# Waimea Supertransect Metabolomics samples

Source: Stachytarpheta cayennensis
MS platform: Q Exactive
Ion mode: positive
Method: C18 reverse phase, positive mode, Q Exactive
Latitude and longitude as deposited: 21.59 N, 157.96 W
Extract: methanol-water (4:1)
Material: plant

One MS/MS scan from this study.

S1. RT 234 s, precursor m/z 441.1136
> mz 361.104, int 100, ann C20H18NaO5+
> mz 405.094, int 69
> mz 215.032, int 22, ann C10H8NaO4+
> mz 441.113, int 22, ann C21H22NaO9+ precursor
> mz 231.062, int 21, ann C11H12NaO4+
> mz 333.109, int 14, ann C19H18NaO4+
> mz 373.067, int 11
> mz 197.021, int 11, ann C10H6NaO3+
> mz 377.101, int 11
> mz 423.104, int 11
> mz 191.070, int 10, ann C11H11O3+
> mz 171.041, int 9, ann C9H8NaO2+
> mz 199.037, int 9, ann C10H8NaO3+
> mz 387.083, int 8
-> Best ion formula, uncertain: C21H22NaO9+. This scan alone may not settle the call. Confidence 0.62.
